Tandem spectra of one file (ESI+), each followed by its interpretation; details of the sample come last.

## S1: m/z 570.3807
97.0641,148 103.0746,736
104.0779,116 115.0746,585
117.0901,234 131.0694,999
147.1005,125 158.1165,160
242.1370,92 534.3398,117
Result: Candidate ion formulas, none certain: C27H56NO11+ 0.54. Under C27H56NO11+: main product ions: 242.1370 C12H20NO4+, 158.1165 C8H16NO2+, 147.1005 C7H15O3+, 131.0694 C6H11O3+, 117.0901 C6H13O2+, 115.0746 C6H11O2+, 103.0746 C5H11O2+, 97.0641 C6H9O+. Retention 8.6 min.

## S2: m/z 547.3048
183.0979,27 [C8H16NaO3+] 197.1133,35 [C9H18NaO3+]
241.1393,128 [C11H22NaO4+] 259.1498,24 [C11H24NaO5+]
299.1807,57 [C14H28NaO5+] 329.1547,89 [C14H26NaO7+]
373.1806,140 [C16H30NaO8+] 387.1963,25 [C17H32NaO8+]
431.2220,41 [C19H36NaO9+] 547.3045,999 [precursor]
Result: Likely formula C25H48O11 ([M+Na]+, ion C25H48NaO11+). Retention 8.6 min.

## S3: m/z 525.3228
87.0435,23 103.0746,999 [C5H11O2+]
113.0589,42 [C6H9O2+] 117.0902,322 [C6H13O2+]
140.9937,30 161.1162,120 [C8H17O3+]
173.0798,47 [C8H13O4+] 175.1318,54 [C9H19O3+]
289.1627,42 [C14H25O6+] 333.1880,20
Result: Tentative composition C25H49O11+. This ion alone may not settle the call. Retention 8.7 min.

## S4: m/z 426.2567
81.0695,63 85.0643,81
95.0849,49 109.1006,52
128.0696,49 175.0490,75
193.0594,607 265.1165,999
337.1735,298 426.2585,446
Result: Fragments with one fitting formula: 109.1006 C8H13+, 85.0643 C5H9O+, 81.0695 C6H9+. Retention 8.7 min.

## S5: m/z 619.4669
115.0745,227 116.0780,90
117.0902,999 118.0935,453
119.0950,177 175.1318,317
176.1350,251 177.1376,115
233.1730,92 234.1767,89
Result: Fragments with one fitting formula: 117.0902 C6H13O2+, 115.0745 C6H11O2+. Retention 8.8 min.

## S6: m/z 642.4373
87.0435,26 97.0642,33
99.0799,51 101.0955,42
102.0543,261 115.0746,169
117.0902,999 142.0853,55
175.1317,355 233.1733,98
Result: Fragments with one fitting formula: 142.0853 C7H12NO2+, 117.0902 C6H13O2+, 115.0746 C6H11O2+, 102.0543 C4H8NO2+, 99.0799 C6H11O+. Candidate ion formulas, none certain: C31H64NO12+ 0.42; C35H66NO5P2+ 0.10. Retention 8.8 min.

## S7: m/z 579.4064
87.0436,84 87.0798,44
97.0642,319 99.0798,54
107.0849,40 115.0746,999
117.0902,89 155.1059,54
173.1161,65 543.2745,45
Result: Candidate ion formulas, none certain: C30H59O10+ 0.70. Top candidate: [M+H]+ of C30H58O10. Under C30H59O10+: fragment formulas: 173.1161 C9H17O3+, 155.1059 C9H15O2+, 117.0902 C6H13O2+, 115.0746 C6H11O2+, 107.0849 C8H11+, 99.0798 C6H11O+, 97.0642 C6H9O+, 87.0798 C5H11O+, 87.0436 C4H7O2+. Retention 9.0 min.

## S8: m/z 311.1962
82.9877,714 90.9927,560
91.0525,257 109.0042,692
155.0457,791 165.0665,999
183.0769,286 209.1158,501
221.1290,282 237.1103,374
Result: No annotation. Retention 9.1 min.

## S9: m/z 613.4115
85.0644,31 103.0746,137 [C5H11O2+]
109.1003,33 115.0746,67 [C6H11O2+]
117.0902,223 [C6H13O2+] 131.0694,999 [C6H11O3+]
175.1319,79 [C9H19O3+] 189.1109,53 [C9H17O4+]
551.3447,33 595.3314,137
Result: Likely formula C30H60O12 ([M+H]+, ion C30H61O12+). Retention 9.1 min.
Candidates for C30H60O12 [M+H]+, with the chance of each: CC(O)COC(C)COC(C)COC(C)COC(C)COC(C)COC(C)COC(C)COC(C)COC(C)C(=O)O (in silico), p=0.14 | CC(O)COC(C)COC(C)COC(C)COC(C)COC(C)COC(C)COC(C)COC(C)COCCC(=O)O, p=0.12 | other, p=0.74

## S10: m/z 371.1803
81.0695,130 [C6H9+] 83.0851,156 [C6H11+]
95.0848,150 [C7H11+] 101.0955,136 [C6H13O+]
107.0848,139 [C8H11+] 109.1004,167 [C8H13+]
199.0715,168 [C11H12NaO2+] 268.2617,999
299.1599,246 [C17H24NaO3+] 371.1808,204 [precursor]
Result: Likely formula C20H28O5 ([M+Na]+, ion C20H28NaO5+). Retention 9.2 min.

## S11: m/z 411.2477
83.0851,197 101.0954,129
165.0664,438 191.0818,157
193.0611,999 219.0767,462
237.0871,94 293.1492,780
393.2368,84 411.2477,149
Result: Candidate ion formulas, none certain: C19H40O7P+ 0.79; C24H36NaO4+ 0.19. Top candidate: [M+H]+ of C19H39O7P. Under C19H40O7P+: fragments: 393.2368 C19H38O6P+, 293.1492 C13H26O5P+, 237.0871 C9H18O5P+, 219.0767 C9H16O4P+, 193.0611 C7H14O4P+, 191.0818 C8H16O3P+, 165.0664 C6H14O3P+, 101.0954 C6H13O+, 83.0851 C6H11+. Retention 9.3 min.

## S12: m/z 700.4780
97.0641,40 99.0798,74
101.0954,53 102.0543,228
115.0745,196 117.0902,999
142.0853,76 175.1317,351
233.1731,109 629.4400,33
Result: Candidate ion formulas, none certain: C38H72NO6P2+ 0.60. Under C38H72NO6P2+: fragment formulas: 175.1317 C9H19O3+, 142.0853 C7H12NO2+, 117.0902 C6H13O2+, 115.0745 C6H11O2+, 102.0543 C4H8NO2+, 101.0954 C6H13O+, 99.0798 C6H11O+. Retention 9.3 min.

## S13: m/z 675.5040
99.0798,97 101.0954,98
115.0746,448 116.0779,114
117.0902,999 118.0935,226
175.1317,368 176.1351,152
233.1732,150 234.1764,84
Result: Fragments with one fitting formula: 117.0902 C6H13O2+, 115.0746 C6H11O2+, 101.0954 C6H13O+, 99.0798 C6H11O+. Candidate ion formulas, none certain: C43H67N2O4+ 0.42. Retention 9.5 min.

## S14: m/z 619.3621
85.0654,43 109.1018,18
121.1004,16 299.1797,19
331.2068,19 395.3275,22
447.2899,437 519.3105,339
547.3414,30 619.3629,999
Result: Unknown. Retention 9.6 min.

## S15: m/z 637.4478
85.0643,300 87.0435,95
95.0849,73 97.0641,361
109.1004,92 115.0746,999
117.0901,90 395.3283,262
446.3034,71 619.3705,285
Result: Fragments with one fitting formula: 117.0901 C6H13O2+, 115.0746 C6H11O2+, 109.1004 C8H13+, 97.0641 C6H9O+, 95.0849 C7H11+, 87.0435 C4H7O2+, 85.0643 C5H9O+. Retention 9.6 min.

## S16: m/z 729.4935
99.0797,21 101.0954,25
103.0746,138 [C5H11O2+] 115.0745,67 [C6H11O2+]
117.0901,256 [C6H13O2+] 131.0693,999 [C6H11O3+]
175.1316,85 [C9H19O3+] 189.1107,39
233.1731,21 657.3752,53
Result: Likely formula C36H72O14 ([M+H]+, ion C36H73O14+). Retention 9.7 min.
Candidates for C36H72O14 [M+H]+, with the chance of each: CC(O)COC(C)COC(C)COC(C)COC(C)COC(C)COC(C)COC(C)COC(C)COC(C)COC(C)COCCC(=O)O, p=0.08 | CC(O)COC(C)COC(C)COC(C)COC(C)COC(C)COC(C)COC(C)COC(C)COC(C)COC(C)COC(C)C(=O)O (in silico), p=0.06 | other, p=0.86

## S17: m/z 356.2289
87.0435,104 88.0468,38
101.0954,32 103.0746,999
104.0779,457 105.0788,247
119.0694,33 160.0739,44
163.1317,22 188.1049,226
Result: Fragments with one fitting formula: 103.0746 C5H11O2+, 87.0435 C4H7O2+. Retention 9.7 min.

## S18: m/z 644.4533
87.0435,999 [C4H7O2+] 99.0798,35
101.0590,20 101.0954,33
115.0746,85 [C6H11O2+] 117.0902,353 [C6H13O2+]
145.0850,327 [C7H13O3+] 175.1317,149 [C9H19O3+]
203.1264,49 [C10H19O4+] 233.1731,53 [C12H25O4+]
Result: Likely formula C31H62O12 ([M+NH4]+, ion C31H66NO12+). Retention 9.8 min.

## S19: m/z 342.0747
95.0850,45 [C7H11+] 109.1005,44 [C8H13+]
158.9753,984 [C7H5Cl2+] 186.9699,106 [C8H5Cl2O+]
204.9804,126 [C8H7Cl2O2+] 251.1263,53
255.2092,47 259.0273,53 [C12H13Cl2O2+]
301.2143,54 342.0750,999 [precursor]
Result: Likely Propiconazole, CCCC1COC(Cn2cncn2)(c2ccc(Cl)cc2Cl)O1 (C15H17Cl2N3O2, [M+H]+). Retention 9.8 min.
Candidates for C15H17Cl2N3O2 [M+H]+, with the chance of each: Propiconazole, CCCC1COC(Cn2cncn2)(c2ccc(Cl)cc2Cl)O1, p=0.89 | other, p=0.11

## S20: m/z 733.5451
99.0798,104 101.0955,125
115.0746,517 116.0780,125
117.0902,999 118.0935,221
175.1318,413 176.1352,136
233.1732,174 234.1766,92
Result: Fragments with one fitting formula: 117.0902 C6H13O2+, 115.0746 C6H11O2+, 101.0955 C6H13O+, 99.0798 C6H11O+. Retention 9.8 min.

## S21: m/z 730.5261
87.0435,48 [C4H7O2+] 97.0642,213 [C6H9O+]
99.0797,47 [C6H11O+] 101.0954,38
115.0746,999 [C6H11O2+] 117.0901,370 [C6H13O2+]
157.1213,29 173.1161,37
175.1317,156 [C9H19O3+] 233.1732,49 [C12H25O4+]
Result: Likely formula C36H72O13 ([M+NH4]+, ion C36H76NO13+). Retention 9.9 min.
Candidates for C36H72O13 [M+NH4]+, with the chance of each: CC(O)COC(C)COC(C)COC(C)COC(C)COC(C)COC(C)COC(C)COC(C)COC(C)COC(C)COCC1CO1 (in silico), p=0.11 | other, p=0.89

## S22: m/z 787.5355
99.0798,24 101.0954,23
103.0747,143 [C5H11O2+] 115.0746,80 [C6H11O2+]
117.0902,257 [C6H13O2+] 131.0694,999 [C6H11O3+]
175.1318,86 [C9H19O3+] 189.1108,38
233.1733,25 715.4169,40
Result: Tentative composition C39H79O15+. This ion alone may not settle the call. Retention 9.9 min.

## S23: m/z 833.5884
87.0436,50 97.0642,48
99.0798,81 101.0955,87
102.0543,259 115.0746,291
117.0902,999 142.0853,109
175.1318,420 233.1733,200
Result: Fragments with one fitting formula: 142.0853 C7H12NO2+, 117.0902 C6H13O2+, 115.0746 C6H11O2+, 102.0543 C4H8NO2+, 101.0955 C6H13O+, 99.0798 C6H11O+. Retention 9.9 min.

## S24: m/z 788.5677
87.0436,56 [C4H7O2+] 97.0642,213 [C6H9O+]
99.0798,58 [C6H11O+] 101.0955,36
115.0746,999 [C6H11O2+] 117.0902,441 [C6H13O2+]
131.0695,33 173.1162,37
175.1318,174 [C9H19O3+] 233.1732,59 [C12H25O4+]
Result: Tentative composition C39H82NO14+. Retention 10.1 min.
Candidates for C39H78O14 [M+NH4]+, with the chance of each: CC(O)COC(C)COC(C)COC(C)COC(C)COC(C)COC(C)COC(C)COC(C)COC(C)COC(C)COC(C)COCC1CO1 (in silico), p=0.16 | other, p=0.84

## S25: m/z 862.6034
87.0436,28 99.0798,31
101.0955,24 103.0747,128 [C5H11O2+]
115.0746,82 [C6H11O2+] 117.0903,274 [C6H13O2+]
131.0695,999 [C6H11O3+] 175.1318,120 [C9H19O3+]
189.1109,62 [C9H17O4+] 233.1733,36
Result: Tentative composition C42H88NO16+. Retention 10.1 min.
Candidates for C42H84O16 [M+NH4]+, with the chance of each: CC(O)COC(C)COC(C)COC(C)COC(C)COC(C)COC(C)COC(C)COC(C)COC(C)COC(C)COC(C)COC(C)COC(C)C(=O)O (in silico), p=0.08 | CC(O)COC(C)COC(C)COC(C)COC(C)COC(C)COC(C)COC(C)COC(C)COC(C)COC(C)COC(C)COC(C)COCCC(=O)O, p=0.05 | other, p=0.87

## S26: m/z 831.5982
87.0435,44 [C4H7O2+] 97.0642,65 [C6H9O+]
99.0798,96 [C6H11O+] 101.0591,89 [C5H9O2+]
101.0954,88 [C6H13O+] 115.0746,351 [C6H11O2+]
117.0902,999 [C6H13O2+] 157.1214,47 [C9H17O2+]
175.1318,342 [C9H19O3+] 233.1734,101 [C12H25O4+]
Result: Likely CC(O)COC(C)COC(C)COC(C)COC(C)COC(C)COC(C)COC(C)COC(C)COC(C)COC(C)COC(C)COC(C)COC(C)CO (C42H86O15, [M+H]+). Retention 10.2 min.
Candidates for C42H86O15 [M+H]+, with the chance of each: CC(O)COC(C)COC(C)COC(C)COC(C)COC(C)COC(C)COC(C)COC(C)COC(C)COC(C)COC(C)COC(C)COC(C)CO, p=0.74 | OCCCOCCCOCCCOCCCOCCCOCCCOCCCOCCCOCCCOCCCOCCCOCCCOCCCOCCCO, p=0.03 | other, p=0.23

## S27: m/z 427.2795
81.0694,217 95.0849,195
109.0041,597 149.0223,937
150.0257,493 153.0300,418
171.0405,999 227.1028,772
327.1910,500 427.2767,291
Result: Tentative composition C27H39O4+. This scan alone may not settle the call. Some main peaks are unassigned, so the spectrum may be mixed. Retention 10.2 min.

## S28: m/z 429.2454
81.0695,512 [C6H9+] 111.0433,473 [C6H7O2+]
127.0744,465 [C7H11O2+] 129.0536,437 [C6H9O3+]
189.0897,461 [C12H13O2+] 207.1001,848 [C12H15O3+]
215.1262,999 [C11H19O4+] 257.1728,471 [C14H25O4+]
341.1936,839 [C18H29O6+] 429.2463,842 [precursor]
Result: Tentative composition C22H37O8+. Retention 10.2 min.

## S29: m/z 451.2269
81.0695,113 [C6H9+] 95.0849,129 [C7H11+]
97.1006,94 [C7H13+] 109.1005,103 [C8H13+]
125.0952,118 [C8H13O+] 143.0694,156 [C7H11O3+]
149.0223,118 [C8H5O3+] 195.0615,115 [C8H12NaO4+]
257.1726,90 [C14H25O4+] 451.2275,999 [precursor]
Result: Likely formula C22H36O8 ([M+Na]+, ion C22H36NaO8+). This ion alone may not settle the call. Retention 10.2 min.

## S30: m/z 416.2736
83.0851,213 [C6H11+] 87.0435,124 [C4H7O2+]
98.9835,96 [H4O4P+] 101.0954,337 [C6H13O+]
115.0745,84 [C6H11O2+] 117.0901,105 [C6H13O2+]
143.0094,127 [C2H8O5P+] 199.0715,999 [C6H16O5P+]
299.1598,803 [C12H28O6P+] 399.2478,413 [C18H40O7P+]
Result: Likely Tri(butoxyethyl)phosphate, CCCCOCCOP(=O)(OCCOCCCC)OCCOCCCC (C18H39O7P, [M+NH4]+). Retention 10.3 min.
Candidates for C18H39O7P [M+NH4]+, with the chance of each: Tri(butoxyethyl)phosphate, CCCCOCCOP(=O)(OCCOCCCC)OCCOCCCC, p=0.77 | tris[2-(2-methylpropoxy)ethyl] phosphate, CC(C)COCCOP(=O)(OCCOCC(C)C)OCCOCC(C)C, p=0.08 | other, p=0.15

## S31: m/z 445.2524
87.0435,105 [C4H7O2+] 99.0797,37 [C6H11O+]
115.0745,45 [C6H11O2+] 117.0901,138 [C6H13O2+]
175.1317,51 [C9H19O3+] 185.1135,97 [C8H18NaO3+]
189.0144,68 [C8H6NaO4+] 301.1389,75 [C16H22NaO4+]
333.1284,144 [C16H22NaO6+] 445.2529,999 [precursor]
Result: Likely formula C24H38O6 ([M+Na]+, ion C24H38NaO6+). This scan alone may not settle the call. Retention 10.3 min.

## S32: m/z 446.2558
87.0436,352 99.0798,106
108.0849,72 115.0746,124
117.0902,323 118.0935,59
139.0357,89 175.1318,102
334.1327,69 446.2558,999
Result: Fragments with one fitting formula: 117.0902 C6H13O2+, 115.0746 C6H11O2+, 99.0798 C6H11O+, 87.0436 C4H7O2+. Retention 10.3 min.

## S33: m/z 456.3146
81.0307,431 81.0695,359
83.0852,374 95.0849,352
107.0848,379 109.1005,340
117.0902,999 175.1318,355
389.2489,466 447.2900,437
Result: Fragments with one fitting formula: 117.0902 C6H13O2+, 109.1005 C8H13+, 107.0848 C8H11+, 95.0849 C7H11+, 83.0852 C6H11+, 81.0695 C6H9+. Retention 10.4 min.

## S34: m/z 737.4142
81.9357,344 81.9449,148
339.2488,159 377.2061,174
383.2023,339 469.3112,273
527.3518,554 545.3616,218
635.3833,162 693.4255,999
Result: Mass differences fit CO2 to 693.4255. Retention 10.4 min.

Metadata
Source given for the study: environmental samples
Mass spectrometer: Q Exactive
Bloom: 2
Setting: BEAST 2018 mesocosm experiment
Time: time point B
Material: sea spray aerosol
Title: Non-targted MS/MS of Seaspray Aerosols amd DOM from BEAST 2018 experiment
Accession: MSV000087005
